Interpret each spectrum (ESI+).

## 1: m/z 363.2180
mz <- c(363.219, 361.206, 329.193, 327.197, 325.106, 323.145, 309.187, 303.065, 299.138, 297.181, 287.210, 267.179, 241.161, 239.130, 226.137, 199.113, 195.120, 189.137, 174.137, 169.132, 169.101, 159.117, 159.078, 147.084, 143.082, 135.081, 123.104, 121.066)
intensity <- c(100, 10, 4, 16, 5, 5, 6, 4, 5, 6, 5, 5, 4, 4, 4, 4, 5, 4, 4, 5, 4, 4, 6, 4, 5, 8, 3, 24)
Likely formula C21H30O5 ([M+H]+, ion C21H31O5+). Elutes at 3.7 min.

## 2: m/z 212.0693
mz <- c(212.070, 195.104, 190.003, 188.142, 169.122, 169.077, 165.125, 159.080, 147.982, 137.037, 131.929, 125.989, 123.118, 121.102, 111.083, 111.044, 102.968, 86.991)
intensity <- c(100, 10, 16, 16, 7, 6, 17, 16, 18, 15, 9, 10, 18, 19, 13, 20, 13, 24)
Composition C11H11NNaO2+; not identified further. This ion alone may not settle the call. Elutes at 3.5 min.

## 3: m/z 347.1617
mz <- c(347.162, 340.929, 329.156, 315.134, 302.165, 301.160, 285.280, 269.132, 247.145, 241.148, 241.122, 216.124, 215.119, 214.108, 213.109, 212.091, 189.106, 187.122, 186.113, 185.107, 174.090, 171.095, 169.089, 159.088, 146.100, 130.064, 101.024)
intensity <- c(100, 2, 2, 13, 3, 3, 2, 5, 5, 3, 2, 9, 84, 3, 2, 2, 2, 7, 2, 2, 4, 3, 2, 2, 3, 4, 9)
label <- c("C18H23N2O5+ precursor", NA, NA, "C17H19N2O4+ loss of CH4O", NA, NA, NA, NA, "C14H19N2O2+ loss of C4H4O3", NA, NA, NA, "C13H15N2O+ loss of C5H8O4", NA, NA, NA, NA, NA, NA, NA, NA, NA, NA, NA, NA, NA, "C4H5O3+")
Likely formula C18H22N2O5 ([M+H]+, ion C18H23N2O5+). Confidence 0.87. Elutes at 3.5 min.

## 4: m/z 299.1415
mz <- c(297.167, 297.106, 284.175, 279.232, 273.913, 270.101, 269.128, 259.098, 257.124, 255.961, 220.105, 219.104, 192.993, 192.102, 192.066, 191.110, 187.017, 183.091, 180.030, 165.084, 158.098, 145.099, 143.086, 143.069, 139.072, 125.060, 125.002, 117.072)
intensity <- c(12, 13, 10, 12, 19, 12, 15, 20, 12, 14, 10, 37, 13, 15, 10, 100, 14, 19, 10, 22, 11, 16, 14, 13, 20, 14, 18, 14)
Tentative composition C17H19N2O3+. A better scan would help confirm this. Some main peaks are unassigned, so the spectrum may be mixed. Elutes at 3.7 min.

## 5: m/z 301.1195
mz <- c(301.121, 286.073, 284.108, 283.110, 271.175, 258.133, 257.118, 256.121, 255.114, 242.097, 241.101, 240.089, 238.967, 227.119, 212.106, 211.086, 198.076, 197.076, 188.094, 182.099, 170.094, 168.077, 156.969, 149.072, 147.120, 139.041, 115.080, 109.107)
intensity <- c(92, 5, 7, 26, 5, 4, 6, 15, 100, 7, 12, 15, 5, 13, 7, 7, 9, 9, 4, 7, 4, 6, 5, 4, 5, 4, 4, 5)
label <- c("C16H17N2O4+ precursor", NA, NA, "C16H15N2O3+ loss of H2O", NA, NA, NA, "C15H16N2O2+•", "C15H15N2O2+ loss of CH2O2", NA, NA, "C14H12N2O2+•", NA, "C14H15N2O+ loss of C2H2O3", "C14H14NO+ loss of C2H3NO3", "C13H11N2O+ loss of C3H6O3", "C9H12NO4+ loss of C7H5N", NA, NA, NA, NA, NA, NA, "C8H9N2O+ loss of C8H8O3", NA, NA, NA, NA)
Likely formula C16H16N2O4 ([M+H]+, ion C16H17N2O4+). Confidence 0.84. Elutes at 3.4 min.

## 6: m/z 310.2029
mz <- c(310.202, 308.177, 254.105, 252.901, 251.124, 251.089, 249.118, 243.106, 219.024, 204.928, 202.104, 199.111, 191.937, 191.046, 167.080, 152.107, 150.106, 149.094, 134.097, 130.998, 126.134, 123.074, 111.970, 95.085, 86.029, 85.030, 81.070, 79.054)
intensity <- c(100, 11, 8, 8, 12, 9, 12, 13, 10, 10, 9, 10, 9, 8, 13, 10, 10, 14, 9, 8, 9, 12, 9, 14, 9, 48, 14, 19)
Tentative composition C17H28NO4+. Elutes at 3.7 min.

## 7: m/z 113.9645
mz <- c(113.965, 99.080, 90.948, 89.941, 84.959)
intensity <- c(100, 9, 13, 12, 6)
Probably not a sample metabolite as such: iron adduct ion, FeC2H4NO+. A better scan would help confirm this. Confidence 0.93. Elutes at 3.6 min.

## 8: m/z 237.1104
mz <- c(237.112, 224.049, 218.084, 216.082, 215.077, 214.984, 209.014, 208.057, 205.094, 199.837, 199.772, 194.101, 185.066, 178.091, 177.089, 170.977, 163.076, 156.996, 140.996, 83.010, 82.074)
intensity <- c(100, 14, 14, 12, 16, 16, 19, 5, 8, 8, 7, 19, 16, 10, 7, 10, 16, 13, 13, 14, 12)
Tentative composition C11H18NaO4+. A better scan would help confirm this. Some main peaks are unassigned, so the spectrum may be mixed. Elutes at 3.5 min.

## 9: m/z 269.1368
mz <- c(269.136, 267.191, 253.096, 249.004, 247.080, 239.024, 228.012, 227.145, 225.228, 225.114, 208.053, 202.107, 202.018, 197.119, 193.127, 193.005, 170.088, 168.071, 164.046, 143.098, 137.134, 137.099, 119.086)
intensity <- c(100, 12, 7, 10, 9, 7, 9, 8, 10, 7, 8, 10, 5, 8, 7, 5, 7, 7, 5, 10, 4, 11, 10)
Composition C12H22NaO5+; not identified further. This ion alone may not settle the call. Elutes at 3.5 min.

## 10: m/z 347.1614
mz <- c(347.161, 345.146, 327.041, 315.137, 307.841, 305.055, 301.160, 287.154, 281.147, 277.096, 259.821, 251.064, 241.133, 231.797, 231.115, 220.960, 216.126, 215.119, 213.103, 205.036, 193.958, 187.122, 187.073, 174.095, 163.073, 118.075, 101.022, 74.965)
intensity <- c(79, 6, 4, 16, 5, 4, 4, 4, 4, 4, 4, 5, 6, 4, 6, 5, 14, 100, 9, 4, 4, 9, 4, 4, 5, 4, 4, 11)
label <- c("C18H23N2O5+ precursor", NA, NA, "C17H19N2O4+ loss of CH4O", NA, NA, NA, NA, NA, NA, NA, NA, "C15H17N2O+ loss of C3H6O4", NA, "C13H15N2O2+ loss of C5H8O3", NA, "C13H16N2O+•", "C13H15N2O+ loss of C5H8O4", "C13H13N2O+ loss of C5H10O4", NA, NA, NA, NA, NA, "C5H11N2O4+ loss of C13H12O", NA, NA, NA)
Likely formula C18H22N2O5 ([M+H]+, ion C18H23N2O5+). Confidence 0.76. Elutes at 3.5 min.

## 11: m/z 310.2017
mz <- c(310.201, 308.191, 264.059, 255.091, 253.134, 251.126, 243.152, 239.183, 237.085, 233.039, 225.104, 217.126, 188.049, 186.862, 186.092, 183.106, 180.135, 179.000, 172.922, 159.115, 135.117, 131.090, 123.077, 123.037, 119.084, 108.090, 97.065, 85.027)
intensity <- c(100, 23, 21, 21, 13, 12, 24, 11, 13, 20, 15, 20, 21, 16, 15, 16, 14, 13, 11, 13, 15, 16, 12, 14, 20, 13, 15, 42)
Composition C17H28NO4+; not identified further. Some main peaks are unassigned, so the spectrum may be mixed. Elutes at 3.4 min.

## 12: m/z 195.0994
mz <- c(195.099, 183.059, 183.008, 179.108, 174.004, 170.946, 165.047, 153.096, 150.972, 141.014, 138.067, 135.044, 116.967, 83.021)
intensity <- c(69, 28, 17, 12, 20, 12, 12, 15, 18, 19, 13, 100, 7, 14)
Tentative composition C9H16NaO3+. A better scan would help confirm this. Elutes at 3.4 min.

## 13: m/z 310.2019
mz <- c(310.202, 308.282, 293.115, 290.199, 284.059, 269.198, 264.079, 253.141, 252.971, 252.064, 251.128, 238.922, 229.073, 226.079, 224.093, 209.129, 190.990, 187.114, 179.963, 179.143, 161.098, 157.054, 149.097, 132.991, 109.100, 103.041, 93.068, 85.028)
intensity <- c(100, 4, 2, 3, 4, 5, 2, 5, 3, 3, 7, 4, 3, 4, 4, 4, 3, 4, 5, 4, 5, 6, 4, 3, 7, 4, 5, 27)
Tentative composition C17H28NO4+. Elutes at 3.4 min.

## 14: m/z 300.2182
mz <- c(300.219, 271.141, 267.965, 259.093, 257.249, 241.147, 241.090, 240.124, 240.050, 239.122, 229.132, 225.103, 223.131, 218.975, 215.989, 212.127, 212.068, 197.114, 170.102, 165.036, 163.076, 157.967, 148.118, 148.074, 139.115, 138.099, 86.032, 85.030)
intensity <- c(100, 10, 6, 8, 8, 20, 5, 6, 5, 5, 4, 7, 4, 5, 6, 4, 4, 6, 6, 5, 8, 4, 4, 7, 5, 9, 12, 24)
Tentative composition C16H30NO4+. Elutes at 3.5 min.

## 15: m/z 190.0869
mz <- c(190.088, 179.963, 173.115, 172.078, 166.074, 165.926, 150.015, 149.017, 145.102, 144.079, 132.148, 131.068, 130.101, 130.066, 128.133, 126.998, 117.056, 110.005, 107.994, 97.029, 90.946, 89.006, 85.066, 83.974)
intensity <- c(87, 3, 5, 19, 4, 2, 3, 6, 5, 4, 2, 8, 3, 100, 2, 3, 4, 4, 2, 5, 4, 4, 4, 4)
Losses from the precursor: C2H4O2 to 130.066. Formula candidates: C11H12NO2+ (28% of fragment height). The first would be C11H11NO2 as [M+H]+. Under C11H12NO2+: fragment formulas: 130.066 C9H8N+, 97.029 C5H5O2+. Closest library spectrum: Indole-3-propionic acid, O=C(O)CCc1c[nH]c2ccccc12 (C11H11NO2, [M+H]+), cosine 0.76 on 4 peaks; too weak to name it. Elutes at 3.5 min.

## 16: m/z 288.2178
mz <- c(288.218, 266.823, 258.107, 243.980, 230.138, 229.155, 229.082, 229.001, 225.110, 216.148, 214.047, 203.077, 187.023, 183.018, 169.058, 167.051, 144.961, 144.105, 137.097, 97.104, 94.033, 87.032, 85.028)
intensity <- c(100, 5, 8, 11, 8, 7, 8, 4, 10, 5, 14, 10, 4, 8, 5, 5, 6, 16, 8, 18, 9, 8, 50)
Composition C15H30NO4+; not identified further. Elutes at 3.8 min.

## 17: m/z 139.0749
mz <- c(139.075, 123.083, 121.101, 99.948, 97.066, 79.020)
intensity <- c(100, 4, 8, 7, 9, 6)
Tentative composition C8H11O2+. Elutes at 3.6 min.

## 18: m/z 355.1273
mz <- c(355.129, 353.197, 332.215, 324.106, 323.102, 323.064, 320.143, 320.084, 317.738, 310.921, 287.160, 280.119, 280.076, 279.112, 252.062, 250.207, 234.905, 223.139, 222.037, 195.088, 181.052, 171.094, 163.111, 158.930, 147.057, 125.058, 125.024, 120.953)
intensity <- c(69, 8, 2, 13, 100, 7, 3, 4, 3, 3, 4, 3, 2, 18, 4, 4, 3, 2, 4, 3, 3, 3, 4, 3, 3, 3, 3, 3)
label <- c("C17H20N2NaO5+ precursor", NA, NA, NA, "C16H16N2NaO4+ loss of CH4O", NA, NA, NA, NA, NA, NA, NA, NA, "C15H16N2NaO2+ loss of C2H4O3", NA, NA, NA, NA, NA, NA, NA, NA, NA, NA, NA, NA, NA, NA)
Tentative composition C17H20N2NaO5+. Confidence 0.77. Elutes at 3.4 min.

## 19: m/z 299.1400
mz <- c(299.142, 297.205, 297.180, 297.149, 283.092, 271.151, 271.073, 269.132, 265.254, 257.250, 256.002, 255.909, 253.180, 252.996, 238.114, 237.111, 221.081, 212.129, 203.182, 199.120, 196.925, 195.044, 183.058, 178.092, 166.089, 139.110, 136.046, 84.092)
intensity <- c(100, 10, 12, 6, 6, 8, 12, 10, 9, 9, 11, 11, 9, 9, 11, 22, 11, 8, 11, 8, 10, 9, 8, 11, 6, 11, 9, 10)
Tentative composition C17H19N2O3+. A better scan would help confirm this. Elutes at 3.5 min.

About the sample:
Source: Homo sapiens
Mass spectrometer: maXis 4G
Preparation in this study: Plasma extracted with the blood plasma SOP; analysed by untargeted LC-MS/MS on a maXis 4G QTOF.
Material: blood plasma
Clinical group: healthy
Project: Nobel twin study blood plasma
Keywords: blood, serum, twins, NAFLD, Cirrhosis
MassIVE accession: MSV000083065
